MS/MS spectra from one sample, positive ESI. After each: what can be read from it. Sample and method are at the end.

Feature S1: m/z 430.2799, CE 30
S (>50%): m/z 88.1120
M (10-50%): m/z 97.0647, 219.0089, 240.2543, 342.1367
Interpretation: Tentative composition C22H40NO7+. Another ion of the same compound would help confirm this. The spectrum may be mixed. RT = 1781 s.
Annotated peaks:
  88.1120 C5H14N+
  97.0647 C6H9O+

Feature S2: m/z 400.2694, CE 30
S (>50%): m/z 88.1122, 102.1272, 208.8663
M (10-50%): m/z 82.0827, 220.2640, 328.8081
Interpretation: Tentative composition C21H38NO6+. Another ion of the same compound would help confirm this. The spectrum may be mixed. RT = 1781 s

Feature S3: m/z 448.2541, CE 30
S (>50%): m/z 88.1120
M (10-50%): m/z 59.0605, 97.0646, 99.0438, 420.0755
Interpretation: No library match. Formula: undetermined. Low-mass fragments fit 99.0438 C5H7O2+, 97.0646 C6H9O+, 88.1120 C5H14N+, 59.0605 C2H7N2+. The spectrum may be mixed. RT = 1781 s

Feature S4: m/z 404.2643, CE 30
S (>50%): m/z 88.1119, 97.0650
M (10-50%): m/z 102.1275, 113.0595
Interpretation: Tentative composition C20H38NO7+. RT = 1781 s.
Annotated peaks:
  88.1119 C5H14N+
  97.0650 C6H9O+
  102.1275 C6H16N+
  113.0595 C6H9O2+

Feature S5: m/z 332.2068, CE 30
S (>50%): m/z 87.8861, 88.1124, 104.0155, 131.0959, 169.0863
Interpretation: Composition C16H30NO6+; not identified further. A better scan would help confirm this. RT = 1781 s.
Annotated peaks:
  88.1124 C5H14N+
  169.0863 C9H13O3+ (C7H17NO3 lost)

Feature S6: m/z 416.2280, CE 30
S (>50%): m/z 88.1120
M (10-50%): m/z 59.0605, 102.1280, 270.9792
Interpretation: Tentative composition C20H34NO8+. Another ion of the same compound would help confirm this. The spectrum may be mixed. RT = 1778 s.
Annotated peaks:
  88.1120 C5H14N+
  102.1280 C6H16N+

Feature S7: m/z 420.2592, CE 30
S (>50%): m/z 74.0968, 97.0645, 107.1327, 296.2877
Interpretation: Tentative composition C20H38NO8+. A better scan would help confirm this. RT = 1781 s.
Annotated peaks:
  74.0968 C4H12N+
  97.0645 C6H9O+

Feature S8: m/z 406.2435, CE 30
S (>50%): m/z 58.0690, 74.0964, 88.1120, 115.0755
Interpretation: Tentative composition C19H36NO8+. A better scan would help confirm this. RT = 1781 s.
Annotated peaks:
  115.0755 C6H11O2+

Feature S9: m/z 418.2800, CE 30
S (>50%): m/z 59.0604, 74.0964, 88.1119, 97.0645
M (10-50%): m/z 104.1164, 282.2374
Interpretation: Tentative composition C21H40NO7+. A better scan would help confirm this. The spectrum may be mixed. RT = 1779 s.
Annotated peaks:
  74.0964 C4H12N+
  88.1119 C5H14N+
  97.0645 C6H9O+

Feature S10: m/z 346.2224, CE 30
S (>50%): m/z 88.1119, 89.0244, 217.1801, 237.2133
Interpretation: Tentative composition C17H32NO6+. A better scan would help confirm this. RT = 1781 s.
Annotated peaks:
  88.1119 C5H14N+
  217.1801 C12H25O3+ (C5H7NO3 lost)

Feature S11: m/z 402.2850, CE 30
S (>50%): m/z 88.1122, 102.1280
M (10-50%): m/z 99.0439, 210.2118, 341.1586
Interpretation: Tentative composition C21H40NO6+. The spectrum may be mixed. RT = 1780 s.
Annotated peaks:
  88.1122 C5H14N+
  99.0439 C5H7O2+
  102.1280 C6H16N+

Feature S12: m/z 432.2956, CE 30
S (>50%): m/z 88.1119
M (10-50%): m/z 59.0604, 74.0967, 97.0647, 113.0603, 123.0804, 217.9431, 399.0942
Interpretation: Tentative composition C22H42NO7+. A better scan would help confirm this. The spectrum may be mixed. RT = 1781 s.
Annotated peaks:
  74.0967 C4H12N+
  88.1119 C5H14N+
  97.0647 C6H9O+
  113.0603 C6H9O2+
  123.0804 C8H11O+

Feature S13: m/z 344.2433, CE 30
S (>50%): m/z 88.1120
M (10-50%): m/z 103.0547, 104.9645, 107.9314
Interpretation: Composition C18H34NO5+; not identified further. A better scan would help confirm this. The spectrum may be mixed. RT = 1778 s.
Annotated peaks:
  88.1120 C5H14N+
  103.0547 C8H7+

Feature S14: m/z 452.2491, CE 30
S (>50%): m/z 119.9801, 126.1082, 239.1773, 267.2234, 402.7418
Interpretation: Tentative composition C20H38NO10+. Another ion of the same compound would help confirm this. Some main peaks are unassigned, so the spectrum may be mixed. RT = 1780 s

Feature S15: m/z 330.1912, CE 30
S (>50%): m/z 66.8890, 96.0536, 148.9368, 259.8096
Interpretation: Composition C16H28NO6+; not identified further. A better scan would help confirm this. Some main peaks are unassigned, so the spectrum may be mixed. The spectrum may be mixed. RT = 1779 s

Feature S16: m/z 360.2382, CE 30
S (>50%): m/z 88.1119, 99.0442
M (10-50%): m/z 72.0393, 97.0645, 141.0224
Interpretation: Tentative composition C18H34NO6+. A better scan would help confirm this. The spectrum may be mixed. RT = 1779 s.
Annotated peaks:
  88.1119 C5H14N+
  97.0645 C6H9O+
  99.0442 C5H7O2+

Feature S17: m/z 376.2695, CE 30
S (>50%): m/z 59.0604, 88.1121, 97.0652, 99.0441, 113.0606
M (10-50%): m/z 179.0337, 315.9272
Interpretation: Tentative composition C19H38NO6+. A better scan would help confirm this. The spectrum may be mixed. RT = 1778 s.
Annotated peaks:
  88.1121 C5H14N+
  97.0652 C6H9O+
  99.0441 C5H7O2+

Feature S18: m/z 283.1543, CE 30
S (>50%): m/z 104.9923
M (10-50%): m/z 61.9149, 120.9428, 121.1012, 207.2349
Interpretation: Composition C15H23O5+; not identified further. May be an in-source fragment. Some main peaks are unassigned, so the spectrum may be mixed. The spectrum may be mixed. RT = 1780 s

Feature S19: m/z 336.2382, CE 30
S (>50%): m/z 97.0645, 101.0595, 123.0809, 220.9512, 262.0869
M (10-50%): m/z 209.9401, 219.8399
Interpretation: Composition C16H34NO6+; not identified further. A better scan would help confirm this. The spectrum may be mixed. RT = 1778 s.
Annotated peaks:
  97.0645 C6H9O+
  101.0595 C5H9O2+
  123.0809 C8H11O+

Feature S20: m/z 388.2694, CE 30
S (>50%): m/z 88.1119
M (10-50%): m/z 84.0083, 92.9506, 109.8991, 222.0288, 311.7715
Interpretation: Tentative composition C20H38NO6+. The spectrum may be mixed. RT = 1779 s.
Annotated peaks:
  84.0083 C3H2NO2+
  88.1119 C5H14N+

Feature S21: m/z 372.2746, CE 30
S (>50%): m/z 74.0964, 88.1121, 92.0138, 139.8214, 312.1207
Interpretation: Tentative composition C20H38NO5+. The spectrum may be mixed. RT = 1779 s

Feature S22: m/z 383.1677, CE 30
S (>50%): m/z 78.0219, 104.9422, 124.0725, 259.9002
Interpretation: Tentative composition C17H28NaO8+. Another ion of the same compound would help confirm this. Some main peaks are unassigned, so the spectrum may be mixed. The spectrum may be mixed. RT = 1779 s

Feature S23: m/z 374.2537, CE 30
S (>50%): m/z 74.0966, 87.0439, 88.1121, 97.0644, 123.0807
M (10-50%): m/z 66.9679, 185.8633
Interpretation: Tentative composition C19H36NO6+. A better scan would help confirm this. The spectrum may be mixed. RT = 1781 s.
Annotated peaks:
  74.0966 C4H12N+
  87.0439 C4H7O2+
  88.1121 C5H14N+
  97.0644 C6H9O+
  123.0807 C8H11O+

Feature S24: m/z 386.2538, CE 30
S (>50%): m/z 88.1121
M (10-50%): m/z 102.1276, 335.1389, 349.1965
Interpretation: Tentative composition C20H36NO6+. A better scan would help confirm this. The spectrum may be mixed. RT = 1778 s.
Annotated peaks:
  88.1121 C5H14N+
  102.1276 C6H16N+

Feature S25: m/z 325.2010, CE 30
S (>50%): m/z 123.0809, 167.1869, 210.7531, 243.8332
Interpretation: Composition C18H29O5+; not identified further. A better scan would help confirm this. Some main peaks are unassigned, so the spectrum may be mixed. RT = 1781 s

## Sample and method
Organism or sample type: Caenorhabditis elegans
Instrument: Thermo Orbitrap ID-X Tribrid
Genotype: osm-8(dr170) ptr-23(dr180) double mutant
Time: day 1 adult
Medium: NGM plates with OP50, 51 mM NaCl
Material: whole worms (day 1 adults)
Method: positive mode lipidomics, C18
Run details: sample source: C.Elegans tissue
Data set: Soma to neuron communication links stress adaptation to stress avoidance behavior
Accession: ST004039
